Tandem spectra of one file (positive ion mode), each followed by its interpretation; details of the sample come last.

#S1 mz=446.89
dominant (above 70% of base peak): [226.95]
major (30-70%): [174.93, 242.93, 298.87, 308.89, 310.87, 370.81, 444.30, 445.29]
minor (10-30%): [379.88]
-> Likely inorganic or metal-containing ion. (p = 0.65). Observed at 598 s.

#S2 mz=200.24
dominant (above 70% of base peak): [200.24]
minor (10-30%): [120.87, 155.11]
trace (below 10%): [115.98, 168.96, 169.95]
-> Best ion formula, uncertain: C13H30N+. Observed at 301 s.

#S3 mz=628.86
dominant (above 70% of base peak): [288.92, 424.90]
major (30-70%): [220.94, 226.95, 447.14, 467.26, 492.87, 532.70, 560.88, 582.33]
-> Likely inorganic or metal-containing ion. (p = 0.65). Observed at 598 s.

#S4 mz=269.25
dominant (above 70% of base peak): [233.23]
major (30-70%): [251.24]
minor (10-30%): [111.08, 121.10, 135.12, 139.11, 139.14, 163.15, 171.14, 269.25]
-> Best ion formula, uncertain: C17H33O2+. Observed at 459 s.

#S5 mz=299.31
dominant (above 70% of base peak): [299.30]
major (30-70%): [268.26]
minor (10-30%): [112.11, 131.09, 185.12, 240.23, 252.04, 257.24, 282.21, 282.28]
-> Best ion formula, uncertain: C18H39N2O+. Observed at 326 s.

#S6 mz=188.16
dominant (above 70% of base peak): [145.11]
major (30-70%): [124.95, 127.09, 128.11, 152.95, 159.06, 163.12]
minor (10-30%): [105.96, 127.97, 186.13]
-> Best ion formula, uncertain: C10H22NO2+. Observed at 230 s.

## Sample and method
Organism: Homo sapiens
Acquired on: maXis
Study design: Skin swab samples were collected from 17 facial spots of one volunteer every day for 10 days to map the skin surface chemistry over time. Beauty products used by the subject were also analysed to relate skin molecules to product exposure.
Preparation in this study: Skin swabs extracted in 50% ethanol, analysed by LC-MS/MS on a Bruker maXis qTOF.
Run details: time: day 7; material: facial skin swab
Study: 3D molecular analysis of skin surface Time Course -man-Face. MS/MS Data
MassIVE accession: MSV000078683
